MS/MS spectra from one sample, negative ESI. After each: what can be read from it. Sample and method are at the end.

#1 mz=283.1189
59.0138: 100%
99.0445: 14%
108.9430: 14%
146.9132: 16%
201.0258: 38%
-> Tentative composition C14H19O6-. A better scan would help confirm this. Estimated probability 0.89. The spectrum may be mixed. Retention 0.8 min. Energy setting: 30.
Peaks: 59.0138: C2H3O2-; 99.0445: C5H7O2-

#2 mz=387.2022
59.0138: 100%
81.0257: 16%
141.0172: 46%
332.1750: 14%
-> Tentative composition C19H31O8-. Estimated probability 0.73. The spectrum may be mixed. Retention 0.8 min. Energy setting: 30.
Peaks: 59.0138: C2H3O2-

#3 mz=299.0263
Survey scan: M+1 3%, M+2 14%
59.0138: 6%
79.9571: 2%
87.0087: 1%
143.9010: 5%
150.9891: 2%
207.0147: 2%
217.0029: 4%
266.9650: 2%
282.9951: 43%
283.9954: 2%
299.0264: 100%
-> Candidate ion formulas, none certain: C9H7N4O8- (51% of fragment height). The first would be C9H8N4O8 as [M-H]-. Assuming C9H7N4O8-: fragment formulas: 150.9891 C3H3O7-, 59.0138 C2H3O2-. Retention 0.8 min. Energy setting: 30.

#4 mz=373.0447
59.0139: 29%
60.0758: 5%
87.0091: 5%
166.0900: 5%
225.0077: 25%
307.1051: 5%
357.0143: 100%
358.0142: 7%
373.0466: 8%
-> Candidate ion formulas, none certain: C12H13N4O8S- (70% of fragment height). The spectrum may be mixed. Retention 0.8 min. Energy setting: 30.

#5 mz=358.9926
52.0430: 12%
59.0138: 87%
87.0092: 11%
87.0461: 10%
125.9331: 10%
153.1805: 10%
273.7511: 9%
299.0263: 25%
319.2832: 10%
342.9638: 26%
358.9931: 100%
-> No annotation. The spectrum may be mixed. Retention 0.8 min. Energy setting: 30.

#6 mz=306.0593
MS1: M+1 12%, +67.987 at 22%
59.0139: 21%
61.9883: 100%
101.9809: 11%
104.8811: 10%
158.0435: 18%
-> Candidate ion formulas, none certain: C7H17NO10P- (58% of fragment height); C15H13FNO3S- (58% of fragment height). Retention 0.8 min. Energy setting: 30.

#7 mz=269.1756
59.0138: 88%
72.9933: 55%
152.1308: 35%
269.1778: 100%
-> Ion C15H25O4-, likely [M-H]- of C15H26O4; structure open. Estimated probability 0.75. The spectrum may be mixed. Retention 0.8 min. Energy setting: 30.
Peaks: 59.0138: C2H3O2-; 72.9933: C2HO3-; 269.1778: C15H25O4- precursor

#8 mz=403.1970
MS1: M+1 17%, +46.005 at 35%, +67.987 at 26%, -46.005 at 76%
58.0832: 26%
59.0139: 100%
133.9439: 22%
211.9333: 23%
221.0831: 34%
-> Tentative composition C19H31O9-. Retention 0.8 min. Energy setting: 30.

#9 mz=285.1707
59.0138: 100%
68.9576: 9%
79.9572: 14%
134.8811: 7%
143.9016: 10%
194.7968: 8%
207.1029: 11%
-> Composition C15H25O5-; not identified further. A better scan would help confirm this. Estimated probability 0.92. The spectrum may be mixed. Retention 0.8 min. Energy setting: 30.
Peaks: 59.0138: C2H3O2-; 207.1029: C12H15O3- (C3H10O2 lost)

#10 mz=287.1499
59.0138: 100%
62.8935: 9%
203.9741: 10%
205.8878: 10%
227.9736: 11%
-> Tentative composition C14H23O6-. Estimated probability 0.57. The spectrum may be mixed. Retention 0.8 min. Energy setting: 30.
Peaks: 59.0138: C2H3O2-

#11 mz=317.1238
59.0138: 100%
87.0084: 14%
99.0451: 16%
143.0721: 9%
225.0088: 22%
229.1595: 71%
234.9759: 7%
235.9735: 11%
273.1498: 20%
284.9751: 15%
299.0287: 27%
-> Composition C14H21O8-; not identified further. A better scan would help confirm this. Much of the strong signal is not assigned to this ion. The spectrum may be mixed. Retention 0.8 min. Energy setting: 30.

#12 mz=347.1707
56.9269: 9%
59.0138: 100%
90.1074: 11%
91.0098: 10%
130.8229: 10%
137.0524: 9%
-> Tentative composition C16H27O8-. Estimated probability 0.79. The spectrum may be mixed. Retention 0.8 min. Energy setting: 30.
Peaks: 59.0138: C2H3O2-

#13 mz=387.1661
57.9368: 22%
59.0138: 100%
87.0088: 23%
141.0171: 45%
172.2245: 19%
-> Tentative composition C18H27O9-. A better scan would help confirm this. Estimated probability 0.85. The spectrum may be mixed. Retention 0.8 min. Energy setting: 30.
Peaks: 59.0138: C2H3O2-; 87.0088: C3H3O3-

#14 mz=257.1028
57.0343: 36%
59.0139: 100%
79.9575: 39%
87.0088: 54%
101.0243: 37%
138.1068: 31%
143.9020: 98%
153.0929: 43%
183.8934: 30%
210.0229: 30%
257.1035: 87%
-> Tentative composition C12H17O6-. Estimated probability 0.73. The spectrum may be mixed. Retention 0.8 min. Energy setting: 30.
Ranked candidates for C12H18O6 [M-H]-: 16% 8alpha-Acetoxy-5alpha-hydroxy-7-oxodecan-10-olide, CC(=O)OC1CC(C)OC(=O)CCC(O)CC1=O; 84% something else
Peaks: 57.0343: C3H5O-; 59.0139: C2H3O2-; 87.0088: C3H3O3-; 101.0243: C4H5O3-; 153.0929: C9H13O2-; 257.1035: C12H17O6- precursor

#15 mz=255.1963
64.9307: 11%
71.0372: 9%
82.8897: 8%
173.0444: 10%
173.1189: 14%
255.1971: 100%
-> Composition C15H27O3-; not identified further. The spectrum may be mixed. Retention 0.8 min. Energy setting: 30.

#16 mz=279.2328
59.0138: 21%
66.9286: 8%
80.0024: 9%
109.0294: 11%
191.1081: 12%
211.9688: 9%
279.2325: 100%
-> Composition C18H31O2-; not identified further. A better scan would help confirm this. The spectrum may be mixed. Retention 0.8 min. Energy setting: 30.

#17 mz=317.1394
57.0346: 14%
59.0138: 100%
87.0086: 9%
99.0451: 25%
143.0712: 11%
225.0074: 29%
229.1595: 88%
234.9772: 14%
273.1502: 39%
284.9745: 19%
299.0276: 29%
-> Tentative composition C18H21O5-. A better scan would help confirm this. Estimated probability 0.83. The spectrum may be mixed. Retention 0.9 min. Energy setting: 30.
Peaks: 57.0346: C3H5O-; 59.0138: C2H3O2-; 87.0086: C3H3O3-; 99.0451: C5H7O2-; 143.0712: C7H11O3-; 229.1595: C16H21O- (C2O4 lost); 273.1502: C17H21O3- (CO2 lost)

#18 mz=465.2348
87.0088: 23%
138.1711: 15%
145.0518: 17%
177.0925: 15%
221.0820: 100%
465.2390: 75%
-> Candidate ion formulas, none certain: C22H33N4O7- (86% of fragment height). The spectrum may be mixed. Retention 0.9 min. Energy setting: 30.

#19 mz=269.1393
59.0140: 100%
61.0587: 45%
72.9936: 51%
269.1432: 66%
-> Tentative composition C14H21O5-. Estimated probability 0.90. The spectrum may be mixed. Retention 0.9 min. Energy setting: 30.
Peaks: 59.0140: C2H3O2-; 72.9936: C2HO3-

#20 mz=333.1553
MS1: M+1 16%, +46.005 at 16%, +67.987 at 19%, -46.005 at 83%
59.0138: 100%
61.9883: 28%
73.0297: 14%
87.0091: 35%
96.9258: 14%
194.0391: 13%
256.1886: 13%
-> Tentative composition C15H25O8-. A better scan would help confirm this. Estimated probability 0.88. Retention 0.9 min. Energy setting: 30.
Peaks: 59.0138: C2H3O2-; 73.0297: C3H5O2-; 87.0091: C3H3O3-

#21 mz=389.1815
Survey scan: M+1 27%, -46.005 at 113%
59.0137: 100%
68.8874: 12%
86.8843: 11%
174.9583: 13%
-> Composition C18H29O9-; not identified further. A better scan would help confirm this. Estimated probability 0.96. Retention 0.9 min. Energy setting: 30.
Peaks: 59.0137: C2H3O2-

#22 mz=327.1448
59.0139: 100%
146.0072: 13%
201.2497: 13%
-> Tentative composition C16H23O7-. Estimated probability 0.75. The spectrum may be mixed. Retention 0.9 min. Energy setting: 30.
Peaks: 59.0139: C2H3O2-

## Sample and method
Source: Caenorhabditis elegans
MS platform: Thermo Orbitrap ID-X Tribrid
Study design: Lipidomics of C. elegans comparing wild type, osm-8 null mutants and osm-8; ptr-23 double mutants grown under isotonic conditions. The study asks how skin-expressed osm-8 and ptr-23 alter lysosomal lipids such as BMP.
Sample metadata: medium: NGM plates with OP50, 51 mM NaCl; time: day 1 adult; method: negative mode lipidomics, C18; genotype: osm-8(dr170) mutant; material: whole worms (day 1 adults)
Title: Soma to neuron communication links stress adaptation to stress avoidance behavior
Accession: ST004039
